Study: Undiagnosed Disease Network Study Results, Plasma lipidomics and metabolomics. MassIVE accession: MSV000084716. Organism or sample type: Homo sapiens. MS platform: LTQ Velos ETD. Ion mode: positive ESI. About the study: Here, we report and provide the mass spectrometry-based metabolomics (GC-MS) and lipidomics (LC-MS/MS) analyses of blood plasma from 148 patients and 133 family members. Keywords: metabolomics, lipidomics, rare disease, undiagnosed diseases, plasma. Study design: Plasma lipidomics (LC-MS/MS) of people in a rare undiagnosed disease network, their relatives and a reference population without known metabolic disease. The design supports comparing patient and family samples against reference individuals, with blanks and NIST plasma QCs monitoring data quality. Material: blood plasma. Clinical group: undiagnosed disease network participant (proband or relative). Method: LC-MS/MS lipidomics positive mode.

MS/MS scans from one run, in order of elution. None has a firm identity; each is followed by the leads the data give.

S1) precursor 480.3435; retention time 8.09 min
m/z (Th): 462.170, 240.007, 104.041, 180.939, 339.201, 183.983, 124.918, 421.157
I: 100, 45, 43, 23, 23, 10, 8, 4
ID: Best ion formula, uncertain: C24H51NO6P+. This scan alone may not settle the call.

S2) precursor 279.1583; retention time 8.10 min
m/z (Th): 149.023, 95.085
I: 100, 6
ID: [M+H]+ of C16H22O4; a weak lead is Dibutyl phthalate, CCCCOC(=O)c1ccccc1C(=O)OCCCC or something close to it.
Peak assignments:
95.085: C7H11+
149.023: C8H5O3+
Possible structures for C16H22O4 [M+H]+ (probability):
Dibutyl phthalate, CCCCOC(=O)c1ccccc1C(=O)OCCCC (51%)
Diisobutyl phthalate, CC(C)COC(=O)c1ccccc1C(=O)OCC(C)C (7%)
MEHP, CCCCC(CC)COC(=O)c1ccccc1C(=O)O (5%)
none of these (37%)

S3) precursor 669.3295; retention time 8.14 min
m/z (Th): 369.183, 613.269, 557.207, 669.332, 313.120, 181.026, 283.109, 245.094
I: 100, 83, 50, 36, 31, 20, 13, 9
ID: Precursor loses C4H8 to 613.269. Tentative formulas, best first: C34H55O9P2+ (100% of fragment height).

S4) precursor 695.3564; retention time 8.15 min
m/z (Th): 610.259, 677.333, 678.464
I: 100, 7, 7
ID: Best ion formula, uncertain: C35H57N2O8P2+. Another ion of the same compound would help confirm this.

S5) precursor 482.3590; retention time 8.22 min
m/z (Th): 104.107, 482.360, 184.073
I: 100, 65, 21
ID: Likely the lipid LPC O-16:0 (C24H52NO6P, [M+H]+).
Peak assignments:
104.107: C5H14NO+
184.073: C5H15NO4P+
482.360: C24H53NO6P+ precursor

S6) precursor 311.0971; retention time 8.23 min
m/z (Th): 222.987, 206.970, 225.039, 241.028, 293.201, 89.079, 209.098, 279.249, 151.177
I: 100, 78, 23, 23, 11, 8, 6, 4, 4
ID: Likely siloxane background ion. This scan alone may not settle the call.

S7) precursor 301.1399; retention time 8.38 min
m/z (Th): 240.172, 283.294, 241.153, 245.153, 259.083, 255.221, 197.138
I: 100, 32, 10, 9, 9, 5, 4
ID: Ion formula C16H22NaO4+; adduct and structure open. Another ion of the same compound would help confirm this.

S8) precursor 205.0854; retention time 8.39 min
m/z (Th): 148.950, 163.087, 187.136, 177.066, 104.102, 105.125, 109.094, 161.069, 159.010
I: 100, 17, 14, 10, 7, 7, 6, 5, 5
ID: Best ion formula, uncertain: C12H13O3+. This scan alone may not settle the call. Some main peaks are unassigned, so the spectrum may be mixed.

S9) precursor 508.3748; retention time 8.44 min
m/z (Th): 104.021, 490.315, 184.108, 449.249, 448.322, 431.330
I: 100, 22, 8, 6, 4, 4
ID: Best ion formula, uncertain: C26H55NO6P+. Some main peaks are unassigned, so the spectrum may be mixed.

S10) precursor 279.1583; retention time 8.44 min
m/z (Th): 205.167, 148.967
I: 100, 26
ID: Ion formula C16H23O4+; adduct and structure open. This scan alone may not settle the call. Some main peaks are unassigned, so the spectrum may be mixed.

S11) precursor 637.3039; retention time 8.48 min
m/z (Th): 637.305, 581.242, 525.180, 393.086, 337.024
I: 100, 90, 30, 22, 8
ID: Precursor loses C4H8 to 581.242. Tentative formulas, best first: C29H49O15+ (93% of fragment height). The first would be C29H48O15 as [M+H]+. Assuming C29H49O15+: peaks explained: 581.242 C25H41O15+, 525.180 C21H33O15+, 393.086 C11H21O15+, 337.024 C7H13O15+.

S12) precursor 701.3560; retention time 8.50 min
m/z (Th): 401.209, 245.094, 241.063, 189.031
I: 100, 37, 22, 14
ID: Best ion formula, uncertain: C35H59O10P2+.
Peak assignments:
189.031: C7H10O4P+
241.063: C11H14O4P+
245.094: C11H18O4P+
401.209: C20H34O6P+

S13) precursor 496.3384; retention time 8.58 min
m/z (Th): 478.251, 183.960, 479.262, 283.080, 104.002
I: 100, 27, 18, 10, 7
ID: Ion formula C24H51NO7P+; adduct and structure open. This scan alone may not settle the call. Some main peaks are unassigned, so the spectrum may be mixed.

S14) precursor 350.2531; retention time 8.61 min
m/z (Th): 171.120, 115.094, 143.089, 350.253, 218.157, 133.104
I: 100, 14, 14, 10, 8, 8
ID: Tentative formulas, best first: C18H40NOS2+ (82% of fragment height).

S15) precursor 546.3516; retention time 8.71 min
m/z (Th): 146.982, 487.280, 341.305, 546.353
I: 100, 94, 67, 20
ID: Likely the lipid LPC 18:0 (C26H54NO7P, [M+Na]+).
Peak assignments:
146.982: C2H5NaO4P+
341.305: C21H41O3+
487.280: C23H45NaO7P+
546.353: C26H54NNaO7P+ precursor

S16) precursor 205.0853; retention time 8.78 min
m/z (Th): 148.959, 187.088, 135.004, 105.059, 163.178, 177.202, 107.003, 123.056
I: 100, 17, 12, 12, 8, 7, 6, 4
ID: Best ion formula, uncertain: C12H13O3+. This scan alone may not settle the call. Some main peaks are unassigned, so the spectrum may be mixed.

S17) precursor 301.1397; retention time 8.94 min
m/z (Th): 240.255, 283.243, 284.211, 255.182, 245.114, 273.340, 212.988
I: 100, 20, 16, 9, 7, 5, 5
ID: Best ion formula, uncertain: C16H22NaO4+. This scan alone may not settle the call.

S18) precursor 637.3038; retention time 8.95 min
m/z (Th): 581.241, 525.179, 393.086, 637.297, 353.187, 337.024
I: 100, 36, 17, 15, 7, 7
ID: Precursor loses C4H8 to 581.241. Tentative formulas, best first: C33H51O8P2+ (100% of fragment height).

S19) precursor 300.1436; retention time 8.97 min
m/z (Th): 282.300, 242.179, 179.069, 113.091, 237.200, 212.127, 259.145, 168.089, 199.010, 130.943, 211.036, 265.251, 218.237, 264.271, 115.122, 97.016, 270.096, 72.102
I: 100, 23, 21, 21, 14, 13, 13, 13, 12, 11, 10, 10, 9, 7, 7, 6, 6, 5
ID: Best ion formula, uncertain: C15H18N5O2+. This scan alone may not settle the call.

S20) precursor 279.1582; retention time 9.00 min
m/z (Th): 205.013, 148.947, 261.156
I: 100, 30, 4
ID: Best ion formula, uncertain: C16H23O4+. Some main peaks are unassigned, so the spectrum may be mixed.

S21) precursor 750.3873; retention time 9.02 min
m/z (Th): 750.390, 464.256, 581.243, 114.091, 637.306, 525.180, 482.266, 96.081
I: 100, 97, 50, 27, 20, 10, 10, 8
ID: Small ions: 114.091 C6H12NO+, 96.081 C6H10N+. Tentative formulas, best first: C48H52N3O5+ (100% of fragment height).

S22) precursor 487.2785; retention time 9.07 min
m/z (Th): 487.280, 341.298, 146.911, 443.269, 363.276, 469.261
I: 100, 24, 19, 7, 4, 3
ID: Best ion formula, uncertain: C23H45NaO7P+. This scan alone may not settle the call.

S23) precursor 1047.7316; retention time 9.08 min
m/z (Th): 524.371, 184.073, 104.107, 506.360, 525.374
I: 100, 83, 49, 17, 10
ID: Ion formula C52H109N2O14P2+; adduct and structure open.
Peak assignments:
104.107: C5H14NO+
184.073: C5H15NO4P+

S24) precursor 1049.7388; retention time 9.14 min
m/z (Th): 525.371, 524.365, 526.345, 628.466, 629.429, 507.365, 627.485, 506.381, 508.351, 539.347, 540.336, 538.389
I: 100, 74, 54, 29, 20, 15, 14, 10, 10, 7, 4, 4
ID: Best ion formula, uncertain: C52H109N2O14P2+. What was isolated is the M+2 isotope of that ion.

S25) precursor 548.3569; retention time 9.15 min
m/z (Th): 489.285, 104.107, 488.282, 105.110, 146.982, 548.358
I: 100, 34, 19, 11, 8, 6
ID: Best ion formula, uncertain: C26H54NNaO7P+. What was isolated is the M+2 isotope of that ion.
